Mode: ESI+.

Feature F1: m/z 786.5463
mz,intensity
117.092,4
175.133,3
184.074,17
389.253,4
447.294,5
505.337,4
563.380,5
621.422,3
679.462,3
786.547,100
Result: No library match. No formula scored well. Small ions: 117.092 C6H13O2+. RT = 579 s

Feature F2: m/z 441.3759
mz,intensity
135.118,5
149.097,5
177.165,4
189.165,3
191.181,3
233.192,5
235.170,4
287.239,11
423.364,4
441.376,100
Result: Likely 11-oxo-alpha-amyrin, CC1CCC2(C)CCC3(C)C(=CC(=O)C4C5(C)CCC(O)C(C)(C)C5CCC43C)C2C1C (C30H48O2, [M+H]+). RT = 536 s

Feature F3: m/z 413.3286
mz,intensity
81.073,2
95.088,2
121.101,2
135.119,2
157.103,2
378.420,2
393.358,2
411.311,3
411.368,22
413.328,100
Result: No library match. No formula scored well. Small ions: 121.101 C9H13+. RT = 480 s

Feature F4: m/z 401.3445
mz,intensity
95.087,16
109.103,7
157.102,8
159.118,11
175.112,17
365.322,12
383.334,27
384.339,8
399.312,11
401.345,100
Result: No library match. No formula scored well. Precursor loses H2O to 383.334, 2 H2O to 365.322. Small ions: 159.118 C12H15+. RT = 537 s

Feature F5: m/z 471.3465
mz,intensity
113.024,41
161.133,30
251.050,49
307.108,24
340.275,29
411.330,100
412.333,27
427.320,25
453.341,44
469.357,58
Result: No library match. No formula scored well. Small ions: 161.133 C12H17+, 113.024 C5H5O3+. RT = 485 s

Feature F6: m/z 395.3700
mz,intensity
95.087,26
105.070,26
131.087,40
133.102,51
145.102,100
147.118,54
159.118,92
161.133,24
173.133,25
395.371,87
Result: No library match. No formula scored well. Small ions: 173.133 C13H17+, 161.133 C12H17+, 147.118 C11H15+, 145.102 C11H13+, 133.102 C10H13+, 105.070 C8H9+, 95.087 C7H11+. RT = 554 s

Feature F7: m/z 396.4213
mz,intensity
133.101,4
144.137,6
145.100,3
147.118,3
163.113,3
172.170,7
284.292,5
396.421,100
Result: Composition C26H54NO+; not identified further. RT = 620 s

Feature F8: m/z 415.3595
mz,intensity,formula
81.071,7,C6H9+
147.117,7,C11H15+
149.133,7,C11H17+
157.101,7,C12H13+
159.118,9,C12H15+
161.098,7,
175.112,11,C12H15O+
397.348,26,C28H45O+
398.353,7,
415.360,100,precursor
Result: C28H47O2+; most likely C28H46O2 as [M+H]+. No structure assigned. Class: Steroids and steroid derivatives. RT = 550 s.
Possible structures for C28H46O2 [M+H]+ (probability): 17% CC(C)C(C)CCC(C)C1CCC2C3C(C=O)=C4CC(O)CCC4(C)C3CCC12C; 12% 7-Ketocampesterol, CC(C)C(C)CCC(C)C1CCC2C3C(=O)C=C4CC(O)CCC4(C)C3CCC12C; 3% CCC(CCCC1CCC2C3C(=O)C=C4CC(O)CCC4(C)C3CCC12C)C(C)C; 68% something else

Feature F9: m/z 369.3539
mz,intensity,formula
95.087,26,C7H11+
109.102,37,
133.102,31,C10H13+
135.118,41,C10H15+
147.118,100,C11H15+
149.134,25,
161.134,71,
175.149,28,C13H19+
215.180,21,C16H23+
369.354,51,precursor
Result: [M+H-2H2O]+ of C27H48O2; a weak lead is 5beta-cholestane-3alpha,7alpha-diol, CC(C)CCCC(C)C1CCC2C3C(O)CC4CC(O)CCC4(C)C3CCC12C or something close to it. Class: Steroids and steroid derivatives. RT = 626 s.
Possible structures for C27H48O2 [M+H-2H2O]+ (probability): 13% 5-beta-cholestan-3-beta,6-beta-diol, CC(C)CCCC(C)C1CCC2C3CC(O)C4CC(O)CCC4(C)C3CCC12C; 6% CC(C)CCCC(C)C1CCC2C3CCC4CC(O)CC(O)C4(C)C3CCC12C; 5% 5beta-cholestane-3alpha,7alpha-diol, CC(C)CCCC(C)C1CCC2C3C(O)CC4CC(O)CCC4(C)C3CCC12C; 5% 5alpha-Hydroxycholesterol, CC(C)CCCC(C)C1CCC2C3CCC4(O)CC(O)CCC4(C)C3CCC12C; 71% something else

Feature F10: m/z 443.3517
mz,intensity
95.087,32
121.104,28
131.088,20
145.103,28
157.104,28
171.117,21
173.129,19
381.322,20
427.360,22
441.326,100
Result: Composition C29H47O3+; not identified further. RT = 482 s

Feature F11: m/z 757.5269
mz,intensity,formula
146.982,10,C2H5NaO4P+
157.103,4,
184.074,55,
185.078,4,
186.126,4,C11H17NNa+
447.295,4,
551.508,5,
573.488,7,
697.482,7,C40H69NNaO5P+•
757.525,100,precursor
Result: Best ion formula, uncertain: C42H75N2NaO6P+. Another ion of the same compound would help confirm this. RT = 565 s

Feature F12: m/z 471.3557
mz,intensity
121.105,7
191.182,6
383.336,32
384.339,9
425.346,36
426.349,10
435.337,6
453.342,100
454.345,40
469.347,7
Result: Best ion formula, uncertain: C29H47N2O3+. This scan alone may not settle the call. RT = 473 s

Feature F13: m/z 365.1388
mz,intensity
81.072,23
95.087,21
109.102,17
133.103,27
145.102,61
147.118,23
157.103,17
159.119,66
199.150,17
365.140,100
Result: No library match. No formula scored well. Small ions: 147.118 C11H15+. RT = 525 s

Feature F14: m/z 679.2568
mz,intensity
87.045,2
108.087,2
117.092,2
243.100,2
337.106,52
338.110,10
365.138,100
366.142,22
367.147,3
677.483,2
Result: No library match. Ranked ion formulas (unconfirmed): C33H43O15+ 0.44; C31H44NaO15+ 0.29. RT = 544 s

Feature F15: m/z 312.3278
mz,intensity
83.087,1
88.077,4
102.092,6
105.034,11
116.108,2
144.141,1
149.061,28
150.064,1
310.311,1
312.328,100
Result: Composition C20H42NO+; not identified further. This scan alone may not settle the call. RT = 549 s

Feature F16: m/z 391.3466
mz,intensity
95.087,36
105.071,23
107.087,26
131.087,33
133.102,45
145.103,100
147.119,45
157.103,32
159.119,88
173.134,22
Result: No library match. No formula scored well. Small ions: 107.087 C8H11+. RT = 474 s

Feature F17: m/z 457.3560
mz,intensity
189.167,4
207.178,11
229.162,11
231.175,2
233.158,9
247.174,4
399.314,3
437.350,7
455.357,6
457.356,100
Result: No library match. No formula scored well. Precursor loses HF to 437.350. RT = 457 s

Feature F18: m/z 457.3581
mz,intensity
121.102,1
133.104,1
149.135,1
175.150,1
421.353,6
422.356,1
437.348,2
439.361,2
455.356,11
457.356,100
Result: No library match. No formula scored well. RT = 487 s

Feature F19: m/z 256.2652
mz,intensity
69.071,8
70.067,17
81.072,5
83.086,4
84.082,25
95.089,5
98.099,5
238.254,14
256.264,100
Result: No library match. No formula scored well. Precursor loses H2O to 238.254. Small ions: 83.086 C6H11+. RT = 525 s

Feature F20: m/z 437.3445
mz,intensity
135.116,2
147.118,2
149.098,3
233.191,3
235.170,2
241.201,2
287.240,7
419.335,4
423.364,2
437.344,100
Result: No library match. No formula scored well. Precursor loses H2O to 419.335. Small ions: 147.118 C11H15+, 135.116 C10H15+. RT = 535 s

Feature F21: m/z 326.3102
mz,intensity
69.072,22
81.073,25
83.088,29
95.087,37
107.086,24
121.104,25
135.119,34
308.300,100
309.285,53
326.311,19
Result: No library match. No formula scored well. Precursor loses NH3 to 309.285, H2O to 308.300. Small ions: 107.086 C8H11+. RT = 460 s

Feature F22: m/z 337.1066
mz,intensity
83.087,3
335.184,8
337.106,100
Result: Best ion formula, uncertain: C18H18NaO5+. This scan alone may not settle the call. RT = 575 s

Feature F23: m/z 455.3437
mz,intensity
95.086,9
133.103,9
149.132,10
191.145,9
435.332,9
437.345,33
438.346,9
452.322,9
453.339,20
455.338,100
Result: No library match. No formula scored well. Small ions: 149.132 C11H17+, 95.086 C7H11+. RT = 508 s

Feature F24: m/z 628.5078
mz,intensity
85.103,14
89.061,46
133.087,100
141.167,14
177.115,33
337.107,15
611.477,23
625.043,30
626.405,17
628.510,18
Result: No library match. No formula scored well. Small ions: 89.061 C4H9O2+. Often a marker: 89.061 (polyethylene glycol unit); isomers are possible. RT = 472 s

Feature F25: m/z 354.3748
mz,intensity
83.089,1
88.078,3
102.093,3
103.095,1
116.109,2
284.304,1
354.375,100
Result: Composition C23H48NO+; not identified further. This scan alone may not settle the call. RT = 603 s

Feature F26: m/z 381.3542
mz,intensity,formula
107.087,30,
109.102,26,C8H13+
131.087,36,
133.102,54,C10H13+
145.102,81,C11H13+
147.118,46,
159.118,100,C12H15+
161.134,33,
173.133,31,C13H17+
381.354,73,precursor
Result: C28H45+; most likely C28H48O2 as [M+H-2H2O]+. No structure assigned. RT = 540 s

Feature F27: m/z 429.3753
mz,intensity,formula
95.087,7,C7H11+
109.102,6,C8H13+
147.118,6,
157.103,6,
159.119,8,
175.112,12,C12H15O+
393.354,10,C29H45+
411.366,26,
412.368,8,
429.376,100,precursor
Result: Composition C29H49O2+; not identified further. Class: Steroids and steroid derivatives. RT = 564 s

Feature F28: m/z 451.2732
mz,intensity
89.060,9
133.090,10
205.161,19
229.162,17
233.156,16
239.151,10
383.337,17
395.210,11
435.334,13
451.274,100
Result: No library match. No formula scored well. Precursor loses C4H8 to 395.210. Small ions: 89.060 C4H9O2+. Often a marker: 89.060 (polyethylene glycol unit); isomers are possible. RT = 473 s

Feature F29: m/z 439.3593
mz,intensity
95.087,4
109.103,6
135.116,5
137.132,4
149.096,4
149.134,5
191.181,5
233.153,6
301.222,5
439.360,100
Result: Composition C30H47O2+; not identified further. This scan alone may not settle the call. RT = 547 s

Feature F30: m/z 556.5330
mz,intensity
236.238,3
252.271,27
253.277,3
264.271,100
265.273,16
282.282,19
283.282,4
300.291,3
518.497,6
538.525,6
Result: Best ion formula, uncertain: C34H70NO4+. This scan alone may not settle the call. RT = 628 s

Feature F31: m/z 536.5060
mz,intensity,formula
236.238,3,
250.254,10,C17H32N+
251.258,2,
262.254,100,C18H32N+
263.257,20,
264.270,9,C18H34N+
280.265,17,C18H34NO+
281.268,4,
282.276,2,
518.496,4,
Result: Tentatively the lipid Cer 34:2;O2 (C34H65NO3, [M+H]+). RT = 619 s

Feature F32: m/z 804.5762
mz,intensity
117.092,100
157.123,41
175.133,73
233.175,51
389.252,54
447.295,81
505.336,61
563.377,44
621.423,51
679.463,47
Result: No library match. No formula scored well. Small ions: 157.123 C9H17O2+, 117.092 C6H13O2+. RT = 590 s

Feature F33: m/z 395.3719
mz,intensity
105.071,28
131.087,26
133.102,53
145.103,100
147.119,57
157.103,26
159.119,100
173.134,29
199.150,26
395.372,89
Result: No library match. No formula scored well. Small ions: 133.102 C10H13+. RT = 467 s

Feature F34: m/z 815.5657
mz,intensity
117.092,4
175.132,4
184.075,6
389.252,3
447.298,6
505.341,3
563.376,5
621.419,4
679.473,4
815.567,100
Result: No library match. No formula scored well. RT = 592 s

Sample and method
Species: Homo sapiens
Mass spectrometer: maXis
Preparation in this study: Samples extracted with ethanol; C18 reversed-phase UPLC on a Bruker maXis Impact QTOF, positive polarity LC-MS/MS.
Material: feces
Method: C18 RP-UPLC maXis Impact positive mode
Clinical group: healthy late preterm infant
